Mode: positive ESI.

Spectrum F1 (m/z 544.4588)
1) (355.284 10000) <C21H39O4+>
2) (100.113 3569)
3) (57.071 3101) <C4H9+>
4) (210.150 2881) <C12H20NO2+>
5) (71.086 2534) <C5H11+>
6) (114.092 2369)
7) (155.144 1373) <C10H19O+>
8) (383.316 1198) <C23H43O4+>
9) (59.061 1108)
10) (182.155 1024) <C11H20NO+>
11) (127.112 1000) <C8H15O+>
12) (85.102 982) <C6H13+>
13) (534.450 944)
14) (512.838 776)
15) (209.166 750)
16) (270.975 623)
17) (277.957 621)
18) (426.972 569)
Annotation?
Ion formula probably C31H62NO6+. Likely class: Glycerolipids. Elutes at 30 s.

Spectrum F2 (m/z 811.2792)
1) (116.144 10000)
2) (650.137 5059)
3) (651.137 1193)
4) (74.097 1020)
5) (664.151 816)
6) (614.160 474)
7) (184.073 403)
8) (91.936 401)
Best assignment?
Low-mass fragments fit 116.144 C7H18N+, 74.097 C4H12N+. Elutes at 145 s.

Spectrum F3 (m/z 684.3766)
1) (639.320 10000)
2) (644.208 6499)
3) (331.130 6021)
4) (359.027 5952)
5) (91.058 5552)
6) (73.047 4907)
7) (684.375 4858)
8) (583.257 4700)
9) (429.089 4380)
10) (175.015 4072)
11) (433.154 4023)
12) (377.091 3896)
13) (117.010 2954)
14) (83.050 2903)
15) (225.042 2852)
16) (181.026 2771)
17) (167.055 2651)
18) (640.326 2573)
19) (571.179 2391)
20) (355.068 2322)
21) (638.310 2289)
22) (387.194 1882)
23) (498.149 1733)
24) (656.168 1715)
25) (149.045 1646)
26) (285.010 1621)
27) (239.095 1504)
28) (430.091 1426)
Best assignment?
Neutral losses: C2H7N to 639.320. Low-mass fragments fit 83.050 C5H7O+. Elutes at 137 s.

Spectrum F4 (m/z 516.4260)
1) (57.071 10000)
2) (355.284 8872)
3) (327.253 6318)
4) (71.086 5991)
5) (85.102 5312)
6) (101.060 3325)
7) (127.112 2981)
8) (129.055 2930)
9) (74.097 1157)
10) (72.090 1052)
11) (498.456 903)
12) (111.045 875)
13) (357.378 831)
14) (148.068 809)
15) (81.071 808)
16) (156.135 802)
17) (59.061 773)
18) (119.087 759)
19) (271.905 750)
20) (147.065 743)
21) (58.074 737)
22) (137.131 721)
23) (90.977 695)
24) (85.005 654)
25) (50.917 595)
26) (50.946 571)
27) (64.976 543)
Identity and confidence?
Formula candidates: C29H58NO6+ 0.82. Under C29H58NO6+: assigned ions: 355.284 C21H39O4+, 327.253 C19H35O4+, 147.065 C6H11O4+, 129.055 C6H9O3+, 127.112 C8H15O+, 119.087 C9H11+, 111.045 C6H7O2+, 101.060 C5H9O2+, 85.102 C6H13+, 81.071 C6H9+, 71.086 C5H11+, 57.071 C4H9+. Elutes at 6 s.

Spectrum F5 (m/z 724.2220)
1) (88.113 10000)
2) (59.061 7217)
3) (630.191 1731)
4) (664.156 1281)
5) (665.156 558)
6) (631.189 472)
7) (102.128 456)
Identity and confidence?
Low-mass fragments fit 88.113 C5H14N+, 59.061 C2H7N2+. Elutes at 118 s.

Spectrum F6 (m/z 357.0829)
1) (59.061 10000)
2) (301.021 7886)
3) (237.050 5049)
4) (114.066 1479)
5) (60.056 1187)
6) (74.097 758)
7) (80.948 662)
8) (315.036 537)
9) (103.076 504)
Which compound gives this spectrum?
Neutral losses: C4H8 to 301.021. Low-mass fragments fit 74.097 C4H12N+, 59.061 C2H7N2+. Elutes at 44 s.

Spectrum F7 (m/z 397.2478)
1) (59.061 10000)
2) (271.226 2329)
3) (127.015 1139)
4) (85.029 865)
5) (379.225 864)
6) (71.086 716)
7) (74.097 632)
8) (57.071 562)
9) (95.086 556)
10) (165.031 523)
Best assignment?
Formula candidates: C24H33N2O3+ 0.55. Top candidate: [M+H]+ of C24H32N2O3. Under C24H33N2O3+: peaks explained: 165.031 C7H5N2O3+, 95.086 C7H11+, 85.029 C4H5O2+, 74.097 C4H12N+, 71.086 C5H11+, 59.061 C2H7N2+, 57.071 C4H9+. Elutes at 85 s.

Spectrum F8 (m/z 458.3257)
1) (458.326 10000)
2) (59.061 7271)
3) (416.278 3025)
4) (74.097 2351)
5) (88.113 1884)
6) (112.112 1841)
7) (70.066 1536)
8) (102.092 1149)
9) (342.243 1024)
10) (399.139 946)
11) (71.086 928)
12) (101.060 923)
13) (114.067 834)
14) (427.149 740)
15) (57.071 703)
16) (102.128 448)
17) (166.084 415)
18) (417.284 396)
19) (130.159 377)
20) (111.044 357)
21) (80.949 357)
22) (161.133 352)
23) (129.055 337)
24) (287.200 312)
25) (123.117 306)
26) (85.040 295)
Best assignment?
Low-mass fragments fit 130.159 C8H20N+, 112.112 C7H14N+, 102.128 C6H16N+, 88.113 C5H14N+, 74.097 C4H12N+, 71.086 C5H11+, 70.066 C4H8N+, 59.061 C2H7N2+, 57.071 C4H9+. Elutes at 46 s.

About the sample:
Organism or sample type: Homo sapiens
Extract: chloroform/methanol (2:1)
Material: plasma
Data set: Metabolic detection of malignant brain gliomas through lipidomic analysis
